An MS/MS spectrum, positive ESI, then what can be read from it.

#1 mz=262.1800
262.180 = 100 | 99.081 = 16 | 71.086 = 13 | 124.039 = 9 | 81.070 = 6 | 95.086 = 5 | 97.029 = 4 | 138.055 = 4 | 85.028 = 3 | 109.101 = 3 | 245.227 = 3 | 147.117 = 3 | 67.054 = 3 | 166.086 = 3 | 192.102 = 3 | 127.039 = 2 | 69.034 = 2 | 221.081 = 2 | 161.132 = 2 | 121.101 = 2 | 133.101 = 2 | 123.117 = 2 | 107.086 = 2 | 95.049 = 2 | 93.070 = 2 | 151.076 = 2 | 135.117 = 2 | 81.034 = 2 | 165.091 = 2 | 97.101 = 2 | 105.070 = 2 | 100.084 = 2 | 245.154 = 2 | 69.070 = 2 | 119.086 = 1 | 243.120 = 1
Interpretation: Likely formula C16H23NO2 ([M+H]+, ion C16H24NO2+). Estimated probability 0.85. tR 7.7 min.
Peaks: 67.054 C5H7+; 69.034 C4H5O+; 69.070 C5H9+; 71.086 C5H11+; 81.034 C5H5O+; 81.070 C6H9+; 85.028 C4H5O2+; 93.070 C7H9+; 95.049 C6H7O+; 95.086 C7H11+; 97.029 C5H5O2+; 97.101 C7H13+; 99.081 C6H11O+; 105.070 C8H9+; 107.086 C8H11+; 109.101 C8H13+; 119.086 C9H11+; 121.101 C9H13+; 123.117 C9H15+; 124.039 C6H6NO2+; 133.101 C10H13+; 135.117 C10H15+; 138.055 C7H8NO2+; 147.117 C11H15+; 151.076 C9H11O2+; 161.132 C12H17+; 165.091 C10H13O2+ (C6H11N lost); 166.086 C9H12NO2+ (C7H12 lost); 192.102 C11H14NO2+ (C5H10 lost); 245.154 C16H21O2+ (NH3 lost); 262.180 C16H24NO2+ precursor

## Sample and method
Organism or sample type: Alternaria
Mass spectrometer: Q Exactive
Method: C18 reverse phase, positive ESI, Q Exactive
Extract: ethyl acetate
Material: fungal culture extract
Time: 3 weeks
Dataset: Chemical and Genetic Fungal Diversity
Keywords: LCMS, ALTERNARIA
MassIVE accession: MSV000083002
